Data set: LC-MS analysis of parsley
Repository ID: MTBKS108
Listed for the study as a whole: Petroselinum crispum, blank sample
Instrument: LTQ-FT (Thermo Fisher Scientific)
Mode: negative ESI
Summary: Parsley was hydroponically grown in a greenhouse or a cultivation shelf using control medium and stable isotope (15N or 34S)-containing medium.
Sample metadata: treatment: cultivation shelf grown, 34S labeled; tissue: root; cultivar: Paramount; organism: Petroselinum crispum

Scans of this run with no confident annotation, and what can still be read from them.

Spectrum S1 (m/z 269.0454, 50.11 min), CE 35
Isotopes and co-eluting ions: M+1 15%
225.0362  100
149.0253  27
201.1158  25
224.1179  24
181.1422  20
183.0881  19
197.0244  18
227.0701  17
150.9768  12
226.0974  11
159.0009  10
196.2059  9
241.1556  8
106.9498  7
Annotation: Best ion formula, uncertain: C15H9O5-. Much of the strong signal is not assigned to this ion.

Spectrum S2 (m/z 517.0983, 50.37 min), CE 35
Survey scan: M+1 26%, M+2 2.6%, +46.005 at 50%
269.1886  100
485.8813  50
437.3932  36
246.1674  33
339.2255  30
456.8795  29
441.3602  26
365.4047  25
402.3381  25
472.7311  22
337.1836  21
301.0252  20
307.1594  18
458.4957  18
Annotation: Best ion formula, uncertain: C24H21O13-. Much of the strong signal is not assigned to this ion.

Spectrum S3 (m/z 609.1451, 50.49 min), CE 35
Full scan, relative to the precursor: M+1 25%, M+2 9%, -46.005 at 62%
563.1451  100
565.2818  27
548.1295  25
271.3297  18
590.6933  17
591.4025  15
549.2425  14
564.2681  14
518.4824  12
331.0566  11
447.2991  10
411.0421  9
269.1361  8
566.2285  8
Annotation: The ion is C27H29O16-. Much of the strong signal is not assigned to this ion.

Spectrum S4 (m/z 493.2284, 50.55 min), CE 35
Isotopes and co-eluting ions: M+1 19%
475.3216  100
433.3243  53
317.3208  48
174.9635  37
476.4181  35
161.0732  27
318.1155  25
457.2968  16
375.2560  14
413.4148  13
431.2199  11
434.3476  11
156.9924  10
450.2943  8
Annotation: Best ion formula, uncertain: C22H37O12-. A better scan would help confirm this. Much of the strong signal is not assigned to this ion.

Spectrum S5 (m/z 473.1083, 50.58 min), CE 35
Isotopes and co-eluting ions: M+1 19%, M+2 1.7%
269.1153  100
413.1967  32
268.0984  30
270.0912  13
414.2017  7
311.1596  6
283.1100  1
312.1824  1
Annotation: The ion is C23H21O11-. A better scan would help confirm this. Much of the strong signal is not assigned to this ion.

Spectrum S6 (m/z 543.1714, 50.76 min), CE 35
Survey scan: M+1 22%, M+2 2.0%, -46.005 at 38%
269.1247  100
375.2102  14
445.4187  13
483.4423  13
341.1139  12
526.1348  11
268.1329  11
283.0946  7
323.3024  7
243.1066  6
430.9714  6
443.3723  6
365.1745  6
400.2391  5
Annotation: Best ion formula, uncertain: C24H31O14-.

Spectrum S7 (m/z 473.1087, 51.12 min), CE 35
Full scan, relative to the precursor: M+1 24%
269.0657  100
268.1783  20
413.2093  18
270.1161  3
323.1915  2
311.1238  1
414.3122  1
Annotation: C23H21O11-; most likely C23H22O11 as [M-H]-. No structure assigned. A better scan would help confirm this.

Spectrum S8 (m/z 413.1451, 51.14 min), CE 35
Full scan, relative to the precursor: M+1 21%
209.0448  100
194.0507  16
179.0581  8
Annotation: Best ion formula, uncertain: C19H25O10-.

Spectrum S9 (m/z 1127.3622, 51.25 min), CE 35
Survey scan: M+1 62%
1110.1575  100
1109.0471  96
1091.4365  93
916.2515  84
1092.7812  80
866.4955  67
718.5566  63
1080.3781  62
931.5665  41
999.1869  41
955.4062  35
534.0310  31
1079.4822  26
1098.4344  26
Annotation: Best ion formula, uncertain: C54H63O26-. Much of the strong signal is not assigned to this ion.

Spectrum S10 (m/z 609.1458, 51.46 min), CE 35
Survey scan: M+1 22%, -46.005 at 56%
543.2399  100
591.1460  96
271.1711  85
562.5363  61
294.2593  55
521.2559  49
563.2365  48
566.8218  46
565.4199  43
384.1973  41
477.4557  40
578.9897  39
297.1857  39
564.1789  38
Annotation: Fragment formulas: 297.1857 C20H25O2-, 271.1711 C18H23O2-. Best ion formula, uncertain: C27H29O16-. Much of the strong signal is not assigned to this ion.

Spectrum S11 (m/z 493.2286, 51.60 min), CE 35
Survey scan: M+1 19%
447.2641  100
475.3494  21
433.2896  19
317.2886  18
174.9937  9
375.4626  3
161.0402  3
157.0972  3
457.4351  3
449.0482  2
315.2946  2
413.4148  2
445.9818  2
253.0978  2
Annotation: Best ion formula, uncertain: C22H37O12-. A better scan would help confirm this. Much of the strong signal is not assigned to this ion.

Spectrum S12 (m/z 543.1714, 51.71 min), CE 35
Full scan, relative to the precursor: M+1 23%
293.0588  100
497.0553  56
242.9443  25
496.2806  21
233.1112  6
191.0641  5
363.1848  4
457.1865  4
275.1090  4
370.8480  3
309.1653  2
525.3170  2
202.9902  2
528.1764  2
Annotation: Best ion formula, uncertain: C24H31O14-. A better scan would help confirm this. Much of the strong signal is not assigned to this ion.

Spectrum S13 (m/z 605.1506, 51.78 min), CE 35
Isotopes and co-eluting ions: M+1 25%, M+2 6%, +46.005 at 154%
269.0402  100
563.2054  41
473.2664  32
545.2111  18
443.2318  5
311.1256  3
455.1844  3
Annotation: C28H29O15-; most likely C28H30O15 as [M-H]-. No structure assigned. A better scan would help confirm this.
Structure candidates for C28H30O15 [M-H]-, most likely first: 6''-Acetylapiin, CC(=O)OCC1OC(Oc2cc(O)c3c(=O)cc(-c4ccc(O)cc4)oc3c2)C(OC2OCC(O)(CO)C2O)C(O)C1O 14% | something else 86%

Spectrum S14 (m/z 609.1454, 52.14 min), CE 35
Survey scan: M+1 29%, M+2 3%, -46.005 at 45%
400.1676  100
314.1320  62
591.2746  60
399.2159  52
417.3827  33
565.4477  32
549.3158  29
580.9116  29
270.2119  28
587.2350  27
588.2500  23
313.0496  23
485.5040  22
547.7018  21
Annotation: The ion is C27H29O16-. Much of the strong signal is not assigned to this ion.

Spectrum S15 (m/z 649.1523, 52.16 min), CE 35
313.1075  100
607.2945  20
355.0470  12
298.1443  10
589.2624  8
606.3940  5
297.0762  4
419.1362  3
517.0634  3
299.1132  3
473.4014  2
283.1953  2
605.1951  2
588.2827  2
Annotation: Candidate ion formulas, none certain: C28H29N2O16- (score 0.62, explains 64%). Top candidate: [M-H]- of C28H30N2O16. Under C28H29N2O16-: fragments: 313.1075 C18H17O5-, 298.1443 C18H20NO3-.

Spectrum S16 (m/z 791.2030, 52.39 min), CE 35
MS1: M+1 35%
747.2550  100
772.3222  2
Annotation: Best ion formula, uncertain: C36H39O20-. A better scan would help confirm this. Much of the strong signal is not assigned to this ion.

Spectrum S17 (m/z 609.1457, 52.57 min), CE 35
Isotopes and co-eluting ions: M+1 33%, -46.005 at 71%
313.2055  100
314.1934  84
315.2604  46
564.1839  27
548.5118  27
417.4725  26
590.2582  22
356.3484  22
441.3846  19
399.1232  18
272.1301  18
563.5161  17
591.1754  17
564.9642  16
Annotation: Best ion formula, uncertain: C27H29O16-. A better scan would help confirm this. Much of the strong signal is not assigned to this ion.

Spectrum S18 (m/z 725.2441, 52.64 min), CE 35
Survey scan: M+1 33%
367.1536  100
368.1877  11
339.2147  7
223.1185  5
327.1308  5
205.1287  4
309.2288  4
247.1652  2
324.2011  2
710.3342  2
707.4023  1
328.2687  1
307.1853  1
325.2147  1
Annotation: Candidate ion formulas, none certain: C45H36F3N2O2S- (score 0.10, explains 89%).

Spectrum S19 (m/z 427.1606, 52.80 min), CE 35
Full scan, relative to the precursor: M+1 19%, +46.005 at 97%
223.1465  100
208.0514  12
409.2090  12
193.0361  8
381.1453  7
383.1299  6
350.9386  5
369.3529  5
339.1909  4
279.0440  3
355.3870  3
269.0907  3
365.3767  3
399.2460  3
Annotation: Best ion formula, uncertain: C20H27O10-. Another ion of the same compound would help confirm this. Much of the strong signal is not assigned to this ion.

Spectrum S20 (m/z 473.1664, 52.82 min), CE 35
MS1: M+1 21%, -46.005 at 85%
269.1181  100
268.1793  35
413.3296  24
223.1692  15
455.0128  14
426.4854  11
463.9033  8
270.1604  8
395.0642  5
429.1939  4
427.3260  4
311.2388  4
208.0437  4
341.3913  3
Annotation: Best ion formula, uncertain: C21H29O12-. A better scan would help confirm this. Much of the strong signal is not assigned to this ion.

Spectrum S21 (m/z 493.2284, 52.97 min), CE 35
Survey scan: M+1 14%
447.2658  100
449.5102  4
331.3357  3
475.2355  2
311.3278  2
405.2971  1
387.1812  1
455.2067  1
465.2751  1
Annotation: The ion is C22H37O12-. A better scan would help confirm this. Much of the strong signal is not assigned to this ion.

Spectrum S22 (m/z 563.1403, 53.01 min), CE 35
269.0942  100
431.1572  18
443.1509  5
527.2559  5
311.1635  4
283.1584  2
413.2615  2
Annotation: Best ion formula, uncertain: C26H27O14-. Another ion of the same compound would help confirm this. Much of the strong signal is not assigned to this ion. The spectrum may be mixed.

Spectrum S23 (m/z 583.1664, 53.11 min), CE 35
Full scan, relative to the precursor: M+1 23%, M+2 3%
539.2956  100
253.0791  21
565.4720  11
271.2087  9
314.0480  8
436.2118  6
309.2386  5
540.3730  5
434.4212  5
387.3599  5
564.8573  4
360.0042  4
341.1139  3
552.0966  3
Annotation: Best ion formula, uncertain: C26H31O15-. A better scan would help confirm this. Much of the strong signal is not assigned to this ion.

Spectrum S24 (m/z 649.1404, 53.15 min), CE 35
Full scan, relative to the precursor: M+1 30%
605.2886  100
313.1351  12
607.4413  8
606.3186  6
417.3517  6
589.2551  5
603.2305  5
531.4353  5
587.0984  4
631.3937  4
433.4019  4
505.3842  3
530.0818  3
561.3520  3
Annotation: Best ion formula, uncertain: C29H29O17-. Much of the strong signal is not assigned to this ion.

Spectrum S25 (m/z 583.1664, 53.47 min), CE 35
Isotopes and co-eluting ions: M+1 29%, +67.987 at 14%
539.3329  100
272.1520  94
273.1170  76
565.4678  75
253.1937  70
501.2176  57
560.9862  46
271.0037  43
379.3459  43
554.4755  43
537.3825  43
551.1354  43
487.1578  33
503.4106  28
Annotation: Best ion formula, uncertain: C26H31O15-. A better scan would help confirm this. Much of the strong signal is not assigned to this ion.

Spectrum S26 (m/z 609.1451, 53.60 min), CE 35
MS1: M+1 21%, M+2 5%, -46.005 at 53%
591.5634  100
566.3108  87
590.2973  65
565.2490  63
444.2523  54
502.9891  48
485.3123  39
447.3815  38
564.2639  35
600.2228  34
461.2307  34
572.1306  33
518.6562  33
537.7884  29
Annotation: Best ion formula, uncertain: C27H29O16-. Much of the strong signal is not assigned to this ion.

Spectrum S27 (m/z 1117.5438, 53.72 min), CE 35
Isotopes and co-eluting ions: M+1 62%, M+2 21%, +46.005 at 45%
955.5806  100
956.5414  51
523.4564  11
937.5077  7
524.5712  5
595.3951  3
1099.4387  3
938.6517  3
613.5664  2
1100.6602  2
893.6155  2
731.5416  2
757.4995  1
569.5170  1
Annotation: Best ion formula, uncertain: C54H85O24-. A better scan would help confirm this. Much of the strong signal is not assigned to this ion.

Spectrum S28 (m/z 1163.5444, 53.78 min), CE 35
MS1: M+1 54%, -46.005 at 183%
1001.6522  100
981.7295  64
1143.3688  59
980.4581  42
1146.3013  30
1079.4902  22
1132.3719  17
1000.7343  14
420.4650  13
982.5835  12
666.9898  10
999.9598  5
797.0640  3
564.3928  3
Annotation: Best ion formula, uncertain: C55H87O26-. Another ion of the same compound would help confirm this. Much of the strong signal is not assigned to this ion.

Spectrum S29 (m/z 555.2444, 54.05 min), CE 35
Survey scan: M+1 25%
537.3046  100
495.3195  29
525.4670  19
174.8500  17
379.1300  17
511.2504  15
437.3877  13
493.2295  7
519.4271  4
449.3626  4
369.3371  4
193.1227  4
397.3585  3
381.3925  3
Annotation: Best ion formula, uncertain: C27H39O12-. Much of the strong signal is not assigned to this ion.
